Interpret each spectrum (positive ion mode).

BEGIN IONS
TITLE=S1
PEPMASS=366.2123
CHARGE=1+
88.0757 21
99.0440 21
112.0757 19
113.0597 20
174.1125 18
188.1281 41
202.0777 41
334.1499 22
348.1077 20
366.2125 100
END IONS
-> Fragments with one fitting formula: 174.1125 C8H16NO3+, 113.0597 C6H9O2+, 112.0757 C6H10NO+, 99.0440 C5H7O2+, 88.0757 C4H10NO+. No confident formula. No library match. RT = 113 s

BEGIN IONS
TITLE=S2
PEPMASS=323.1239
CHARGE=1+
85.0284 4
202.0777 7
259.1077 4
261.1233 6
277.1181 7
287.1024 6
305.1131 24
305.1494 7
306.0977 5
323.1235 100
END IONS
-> Best ion formula, uncertain: C15H19N2O6+. (p = 0.88). RT = 118 s.
Peaks:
85.0284: C4H5O2+
259.1077: C14H15N2O3+ loss of CH2O2 + H2O
261.1233: C14H17N2O3+ loss of CH2O3
277.1181: C14H17N2O4+ loss of CH2O2
287.1024: C15H15N2O4+ loss of 2 H2O
305.1131: C15H17N2O5+ loss of H2O
306.0977: C15H16NO6+ loss of NH3
323.1235: C15H19N2O6+ precursor

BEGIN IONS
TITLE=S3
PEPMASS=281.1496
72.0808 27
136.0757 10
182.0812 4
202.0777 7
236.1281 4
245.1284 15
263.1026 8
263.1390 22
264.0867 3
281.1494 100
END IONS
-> [M+H]+ of C14H20N2O4; a weak lead is Val-Tyr, CC(C)C(N)C(=O)NC(Cc1ccc(O)cc1)C(=O)O or something close to it. Class: Carboxylic acids and derivatives. (p = 0.50). RT = 118 s.
Peaks:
72.0808: C4H10N+
136.0757: C8H10NO+ loss of C6H11NO3
182.0812: C9H12NO3+ loss of C5H9NO
236.1281: C13H18NO3+ loss of CH3NO
245.1284: C14H17N2O2+ loss of 2 H2O
263.1390: C14H19N2O3+ loss of H2O
281.1494: C14H21N2O4+ precursor

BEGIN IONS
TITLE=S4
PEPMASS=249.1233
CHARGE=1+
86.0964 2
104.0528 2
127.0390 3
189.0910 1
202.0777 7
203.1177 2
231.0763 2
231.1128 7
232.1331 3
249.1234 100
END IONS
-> Best ion formula, uncertain: C13H17N2O3+. (p = 0.61). RT = 118 s.
Peaks:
86.0964: C5H12N+ loss of C8H5NO3
127.0390: C6H7O3+ loss of C7H10N2
189.0910: C12H13O2+ loss of CH4N2O
203.1177: C12H15N2O+ loss of CH2O2
231.1128: C13H15N2O2+ loss of H2O
249.1234: C13H17N2O3+ precursor

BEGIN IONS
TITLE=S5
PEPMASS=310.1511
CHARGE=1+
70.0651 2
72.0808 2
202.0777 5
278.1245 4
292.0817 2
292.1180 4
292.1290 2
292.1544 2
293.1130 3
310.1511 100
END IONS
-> Reads as calcium adduct ion (CaC15H28NOS+). (p = 0.51). RT = 121 s

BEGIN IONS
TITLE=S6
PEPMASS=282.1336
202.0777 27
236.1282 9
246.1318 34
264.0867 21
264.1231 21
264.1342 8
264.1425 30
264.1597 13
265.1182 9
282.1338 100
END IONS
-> Composition C14H20NO5+; not identified further. A better scan would help confirm this. RT = 124 s

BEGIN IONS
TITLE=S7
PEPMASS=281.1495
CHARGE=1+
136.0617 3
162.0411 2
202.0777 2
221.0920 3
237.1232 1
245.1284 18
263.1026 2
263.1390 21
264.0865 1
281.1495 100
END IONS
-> Composition C14H21N2O4+; not identified further. A better scan would help confirm this. (p = 0.95). RT = 124 s.
Peaks:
221.0920: C11H13N2O3+ loss of C3H8O
237.1232: C12H17N2O3+ loss of C2H4O
245.1284: C14H17N2O2+ loss of 2 H2O
263.1390: C14H19N2O3+ loss of H2O
281.1495: C14H21N2O4+ precursor

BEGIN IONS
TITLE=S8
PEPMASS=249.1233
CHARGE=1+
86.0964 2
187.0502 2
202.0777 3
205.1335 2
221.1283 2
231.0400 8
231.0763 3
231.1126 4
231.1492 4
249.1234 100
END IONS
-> Best ion formula, uncertain: C13H17N2O3+. A better scan would help confirm this. (p = 0.79). RT = 124 s.
Peaks:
86.0964: C5H12N+ loss of C8H5NO3
187.0502: C10H7N2O2+ loss of C3H10O
205.1335: C12H17N2O+ loss of CO2
221.1283: C12H17N2O2+ loss of CO
231.1126: C13H15N2O2+ loss of H2O
249.1234: C13H17N2O3+ precursor

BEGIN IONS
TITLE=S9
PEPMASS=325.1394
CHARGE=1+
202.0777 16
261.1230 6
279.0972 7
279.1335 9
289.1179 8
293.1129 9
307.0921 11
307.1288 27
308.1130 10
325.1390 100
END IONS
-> C15H21N2O6+; most likely C15H20N2O6 as [M+H]+. No structure assigned. Class: Carboxylic acids and derivatives. A better scan would help confirm this. (p = 0.90). RT = 126 s.
Peaks:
261.1230: C14H17N2O3+ loss of CH2O2 + H2O
279.0972: C13H15N2O5+ loss of C2H6O
279.1335: C14H19N2O4+ loss of CH2O2
289.1179: C15H17N2O4+ loss of 2 H2O
293.1129: C14H17N2O5+ loss of CH4O
307.1288: C15H19N2O5+ loss of H2O
308.1130: C15H18NO6+ loss of NH3
325.1390: C15H21N2O6+ precursor

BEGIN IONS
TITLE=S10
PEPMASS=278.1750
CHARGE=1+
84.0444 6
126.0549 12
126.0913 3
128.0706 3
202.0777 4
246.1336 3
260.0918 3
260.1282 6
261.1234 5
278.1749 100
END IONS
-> Best ion formula, uncertain: C16H24NO3+. (p = 0.82). RT = 133 s.
Peaks:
84.0444: C4H6NO+ loss of C12H18O2
126.0549: C6H8NO2+ loss of C10H16O
126.0913: C7H12NO+ loss of C9H12O2
128.0706: C6H10NO2+ loss of C10H14O
278.1749: C16H24NO3+ precursor

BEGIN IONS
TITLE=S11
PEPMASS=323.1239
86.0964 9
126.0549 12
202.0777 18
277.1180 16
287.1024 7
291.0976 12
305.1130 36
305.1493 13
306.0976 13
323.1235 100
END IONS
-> Best ion formula, uncertain: C15H19N2O6+. (p = 0.88). RT = 134 s.
Peaks:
86.0964: C5H12N+
126.0549: C6H8NO2+ loss of C9H11NO4
277.1180: C14H17N2O4+ loss of CH2O2
287.1024: C15H15N2O4+ loss of 2 H2O
291.0976: C14H15N2O5+ loss of CH4O
305.1130: C15H17N2O5+ loss of H2O
306.0976: C15H16NO6+ loss of NH3
323.1235: C15H19N2O6+ precursor

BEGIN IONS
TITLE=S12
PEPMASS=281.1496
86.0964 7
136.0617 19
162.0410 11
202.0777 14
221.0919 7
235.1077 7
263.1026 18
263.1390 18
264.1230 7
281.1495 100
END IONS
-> Composition C14H21N2O4+; not identified further. A better scan would help confirm this. (p = 0.94). RT = 136 s.
Candidates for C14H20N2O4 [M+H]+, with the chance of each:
1,2-bis(7-oxoazepan-2-yl)ethane-1,2-dione, O=C1CCCCC(C(=O)C(=O)C2CCCCC(=O)N2)N1: 12%
2-(5-aminopentanoylamino)-3-(4-hydroxyphenyl)propanoic acid, NCCCCC(=O)NC(Cc1ccc(O)cc1)C(=O)O: 4%
CCC(C)C(N=Cc1c(CO)cnc(C)c1O)C(=O)O: 3%
not listed: 81%
Peaks:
86.0964: C5H12N+ loss of C9H9NO4
221.0919: C11H13N2O3+ loss of C3H8O
235.1077: C12H15N2O3+ loss of C2H6O
263.1390: C14H19N2O3+ loss of H2O
264.1230: C14H18NO4+ loss of NH3
281.1495: C14H21N2O4+ precursor

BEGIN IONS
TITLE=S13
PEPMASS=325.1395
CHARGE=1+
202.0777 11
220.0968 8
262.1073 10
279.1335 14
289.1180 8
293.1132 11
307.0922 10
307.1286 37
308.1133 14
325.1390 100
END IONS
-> Composition C15H21N2O6+; not identified further. A better scan would help confirm this. (p = 0.96). RT = 140 s.
Peaks:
220.0968: C12H14NO3+ loss of C3H7NO3
262.1073: C14H16NO4+ loss of CH5NO2
279.1335: C14H19N2O4+ loss of CH2O2
289.1180: C15H17N2O4+ loss of 2 H2O
293.1132: C14H17N2O5+ loss of CH4O
307.1286: C15H19N2O5+ loss of H2O
308.1133: C15H18NO6+ loss of NH3
325.1390: C15H21N2O6+ precursor

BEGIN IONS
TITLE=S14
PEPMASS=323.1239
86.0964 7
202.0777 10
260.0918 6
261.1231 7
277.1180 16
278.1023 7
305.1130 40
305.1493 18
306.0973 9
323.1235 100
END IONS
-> Best ion formula, uncertain: C15H19N2O6+. (p = 0.88). RT = 140 s.
Peaks:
86.0964: C5H12N+
260.0918: C14H14NO4+ loss of CH5NO2
261.1231: C14H17N2O3+ loss of CH2O3
277.1180: C14H17N2O4+ loss of CH2O2
278.1023: C14H16NO5+ loss of CH3NO
305.1130: C15H17N2O5+ loss of H2O
306.0973: C15H16NO6+ loss of NH3
323.1235: C15H19N2O6+ precursor

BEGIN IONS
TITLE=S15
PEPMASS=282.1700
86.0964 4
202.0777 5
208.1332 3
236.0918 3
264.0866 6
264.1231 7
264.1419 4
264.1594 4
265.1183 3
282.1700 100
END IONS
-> Best ion formula, uncertain: C15H24NO4+. A better scan would help confirm this. RT = 140 s

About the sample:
MS platform: Orbitrap Exploris 120
Preparation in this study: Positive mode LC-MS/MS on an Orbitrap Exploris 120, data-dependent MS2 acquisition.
Run details: material: marine dissolved organic matter; method: positive mode, MS2, Orbitrap Exploris 120
Data set: DOM Interlab LCMS Study - Lab 19
Accession: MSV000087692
